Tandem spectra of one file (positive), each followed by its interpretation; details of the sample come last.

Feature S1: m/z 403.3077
157.1259 <14%>
163.0337 <9%>
171.1360 <100%> <C10H19O2+>
172.1455 <15%>
199.1480 <11%> <C15H19+>
205.1402 <9%>
206.0312 <5%>
228.1218 <23%>
238.1712 <7%>
285.7691 <8%>
309.7851 <4%>
327.9515 <2%>
364.0054 <8%>
384.3335 <7%>
401.2689 <6%>
Annotation?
Best ion formula, uncertain: C22H43O6+. A better scan would help confirm this. Observed at 7.5 min.
Possible structures for C22H42O6 [M+H]+ (probability): Triethylene glycol bis(2-ethylhexanoate), CCCCC(CC)C(=O)OCCOCCOCCOC(=O)C(CC)CCCC, p=0.11 | other, p=0.89

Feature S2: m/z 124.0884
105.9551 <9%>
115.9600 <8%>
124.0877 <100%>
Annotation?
Best ion formula, uncertain: C6H10N3+. A better scan would help confirm this. Observed at 7.5 min.

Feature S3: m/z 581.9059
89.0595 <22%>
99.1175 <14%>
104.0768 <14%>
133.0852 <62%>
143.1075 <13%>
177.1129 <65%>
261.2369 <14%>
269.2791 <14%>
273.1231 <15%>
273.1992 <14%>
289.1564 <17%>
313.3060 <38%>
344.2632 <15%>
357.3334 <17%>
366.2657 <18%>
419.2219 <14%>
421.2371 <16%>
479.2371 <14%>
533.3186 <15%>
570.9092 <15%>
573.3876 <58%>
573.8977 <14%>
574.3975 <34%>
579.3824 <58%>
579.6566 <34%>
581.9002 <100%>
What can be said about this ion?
Fragments with one fitting formula: 99.1175 C7H15+, 89.0595 C4H9O2+. Commonly read as 89.0595 (polyethylene glycol unit), though other structures fit. No confident formula. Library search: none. Observed at 7.7 min.

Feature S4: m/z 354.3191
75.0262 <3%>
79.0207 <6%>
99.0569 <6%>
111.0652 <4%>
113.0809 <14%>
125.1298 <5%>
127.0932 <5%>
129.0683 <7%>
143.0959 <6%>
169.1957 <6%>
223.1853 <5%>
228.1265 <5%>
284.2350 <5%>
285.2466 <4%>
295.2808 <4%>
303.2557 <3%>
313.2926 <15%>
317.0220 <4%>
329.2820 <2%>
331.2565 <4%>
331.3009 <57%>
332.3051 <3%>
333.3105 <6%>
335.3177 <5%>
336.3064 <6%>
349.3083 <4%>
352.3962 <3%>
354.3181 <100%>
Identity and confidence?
Neutral losses: H2O to 336.3064. Fragments with one fitting formula: 169.1957 C12H25+, 99.0569 C4H7N2O+. No confident formula. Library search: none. Observed at 7.7 min.

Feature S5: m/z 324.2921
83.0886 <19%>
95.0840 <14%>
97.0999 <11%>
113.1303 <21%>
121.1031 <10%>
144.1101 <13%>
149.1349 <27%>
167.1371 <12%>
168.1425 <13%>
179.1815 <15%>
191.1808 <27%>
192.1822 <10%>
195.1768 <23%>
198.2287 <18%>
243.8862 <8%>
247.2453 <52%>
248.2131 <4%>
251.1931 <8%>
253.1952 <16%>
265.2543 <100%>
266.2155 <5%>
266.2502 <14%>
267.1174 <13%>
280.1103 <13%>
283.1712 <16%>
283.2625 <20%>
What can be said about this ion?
Best ion formula, uncertain: C20H38NO2+. Some main peaks are unassigned, so the spectrum may be mixed. Observed at 7.8 min.

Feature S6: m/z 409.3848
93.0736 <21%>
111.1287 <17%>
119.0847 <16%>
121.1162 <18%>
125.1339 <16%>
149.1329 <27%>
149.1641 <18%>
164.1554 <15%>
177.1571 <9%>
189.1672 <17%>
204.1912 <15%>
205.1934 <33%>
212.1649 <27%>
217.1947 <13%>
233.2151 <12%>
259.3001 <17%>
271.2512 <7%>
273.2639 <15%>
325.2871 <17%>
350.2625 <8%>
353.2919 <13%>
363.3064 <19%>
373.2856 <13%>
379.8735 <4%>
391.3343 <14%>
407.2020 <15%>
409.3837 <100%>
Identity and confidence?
Best ion formula, uncertain: C30H49+. A better scan would help confirm this. Some main peaks are unassigned, so the spectrum may be mixed. Observed at 7.9 min.

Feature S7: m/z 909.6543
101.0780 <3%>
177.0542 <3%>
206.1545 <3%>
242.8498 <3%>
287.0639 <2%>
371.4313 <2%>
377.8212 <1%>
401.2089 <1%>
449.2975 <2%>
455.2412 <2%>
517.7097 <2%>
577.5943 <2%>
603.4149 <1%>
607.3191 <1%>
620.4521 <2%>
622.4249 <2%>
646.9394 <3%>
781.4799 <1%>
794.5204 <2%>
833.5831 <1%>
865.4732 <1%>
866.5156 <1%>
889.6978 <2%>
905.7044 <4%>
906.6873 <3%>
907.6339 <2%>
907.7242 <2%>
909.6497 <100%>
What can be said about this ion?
Best ion formula, uncertain: C46H94NaO15+. Another ion of the same compound would help confirm this. Observed at 8.0 min.

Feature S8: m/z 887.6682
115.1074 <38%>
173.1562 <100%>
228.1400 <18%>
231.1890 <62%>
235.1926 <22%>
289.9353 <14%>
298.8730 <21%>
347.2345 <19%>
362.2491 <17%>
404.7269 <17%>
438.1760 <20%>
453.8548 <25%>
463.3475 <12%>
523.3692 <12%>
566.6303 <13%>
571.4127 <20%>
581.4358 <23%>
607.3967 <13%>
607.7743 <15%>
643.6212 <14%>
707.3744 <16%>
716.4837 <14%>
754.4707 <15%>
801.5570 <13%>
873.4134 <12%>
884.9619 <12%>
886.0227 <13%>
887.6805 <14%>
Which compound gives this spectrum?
Best ion formula, uncertain: C46H95O15+. A better scan would help confirm this. Some main peaks are unassigned, so the spectrum may be mixed. Observed at 8.0 min.

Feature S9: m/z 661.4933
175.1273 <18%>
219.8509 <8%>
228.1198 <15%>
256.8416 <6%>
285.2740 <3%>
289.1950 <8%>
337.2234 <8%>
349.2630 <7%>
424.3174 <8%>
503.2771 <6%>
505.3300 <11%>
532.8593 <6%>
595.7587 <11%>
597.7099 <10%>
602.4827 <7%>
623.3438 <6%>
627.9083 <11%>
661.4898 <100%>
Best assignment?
Best ion formula, uncertain: C34H70NaO10+. Another ion of the same compound would help confirm this. Observed at 8.0 min.

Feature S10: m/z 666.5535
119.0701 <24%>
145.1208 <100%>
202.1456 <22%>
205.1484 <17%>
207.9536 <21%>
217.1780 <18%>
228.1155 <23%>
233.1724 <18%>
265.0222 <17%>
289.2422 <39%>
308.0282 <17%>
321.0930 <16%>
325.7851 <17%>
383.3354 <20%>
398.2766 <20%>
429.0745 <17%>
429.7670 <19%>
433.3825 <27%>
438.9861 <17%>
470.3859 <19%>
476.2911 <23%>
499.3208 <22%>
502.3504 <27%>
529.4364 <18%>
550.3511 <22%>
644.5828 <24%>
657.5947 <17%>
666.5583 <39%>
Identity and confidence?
Best ion formula, uncertain: C36H76NO9+. A better scan would help confirm this. Observed at 8.0 min.

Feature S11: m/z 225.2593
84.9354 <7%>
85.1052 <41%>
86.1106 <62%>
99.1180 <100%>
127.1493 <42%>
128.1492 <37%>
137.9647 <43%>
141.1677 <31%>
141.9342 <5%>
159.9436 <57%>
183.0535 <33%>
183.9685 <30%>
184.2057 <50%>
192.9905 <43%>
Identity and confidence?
The ion is C16H33+. A better scan would help confirm this. Some main peaks are unassigned, so the spectrum may be mixed. Observed at 8.0 min.

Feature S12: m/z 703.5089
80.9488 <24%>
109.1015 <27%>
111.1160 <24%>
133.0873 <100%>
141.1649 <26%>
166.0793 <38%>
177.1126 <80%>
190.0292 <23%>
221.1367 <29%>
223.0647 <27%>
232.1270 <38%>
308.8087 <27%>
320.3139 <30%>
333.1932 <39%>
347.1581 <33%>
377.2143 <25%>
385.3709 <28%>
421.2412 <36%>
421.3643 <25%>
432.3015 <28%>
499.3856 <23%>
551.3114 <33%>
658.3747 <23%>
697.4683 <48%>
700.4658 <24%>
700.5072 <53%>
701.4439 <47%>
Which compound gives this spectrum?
Fragments with one fitting formula: 141.1649 C10H21+, 111.1160 C8H15+, 109.1015 C8H13+. No confident formula. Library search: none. Observed at 8.2 min.

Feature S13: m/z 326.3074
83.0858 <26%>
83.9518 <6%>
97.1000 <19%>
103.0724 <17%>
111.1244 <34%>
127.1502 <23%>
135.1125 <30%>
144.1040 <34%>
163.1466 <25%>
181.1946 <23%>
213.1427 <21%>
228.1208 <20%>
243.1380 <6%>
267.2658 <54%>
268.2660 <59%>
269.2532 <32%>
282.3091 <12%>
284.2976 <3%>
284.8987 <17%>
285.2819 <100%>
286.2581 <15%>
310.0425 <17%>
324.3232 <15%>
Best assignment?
The ion is C20H40NO2+. A better scan would help confirm this. Some main peaks are unassigned, so the spectrum may be mixed. Observed at 8.2 min.

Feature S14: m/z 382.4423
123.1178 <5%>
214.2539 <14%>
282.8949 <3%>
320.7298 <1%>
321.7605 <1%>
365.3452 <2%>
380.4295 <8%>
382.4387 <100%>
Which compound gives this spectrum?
Tentatively Didodecyl-dimethylammonium, CCCCCCCCCCCC[N+](C)(C)CCCCCCCCCCCC or a related isomer (C26H56N, [M]+). Observed at 8.3 min.

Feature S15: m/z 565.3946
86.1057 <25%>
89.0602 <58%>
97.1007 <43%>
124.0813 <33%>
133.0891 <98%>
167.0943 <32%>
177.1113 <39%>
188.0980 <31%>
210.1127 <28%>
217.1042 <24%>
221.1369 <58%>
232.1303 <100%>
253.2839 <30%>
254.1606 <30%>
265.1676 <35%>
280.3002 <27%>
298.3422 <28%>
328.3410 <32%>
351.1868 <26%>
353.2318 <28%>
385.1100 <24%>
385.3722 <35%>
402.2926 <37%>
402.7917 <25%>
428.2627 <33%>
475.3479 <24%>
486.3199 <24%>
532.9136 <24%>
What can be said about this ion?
Fragments with one fitting formula: 97.1007 C7H13+, 89.0602 C4H9O2+. Commonly read as 89.0602 (polyethylene glycol unit), though other structures fit. No confident formula. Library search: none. Observed at 8.3 min.

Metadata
Acquired on: maXis
Preparation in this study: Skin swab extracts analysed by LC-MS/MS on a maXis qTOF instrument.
This injection: run type: pooled QC
Data set: skin swabs
Tags: skin swabs, lesions
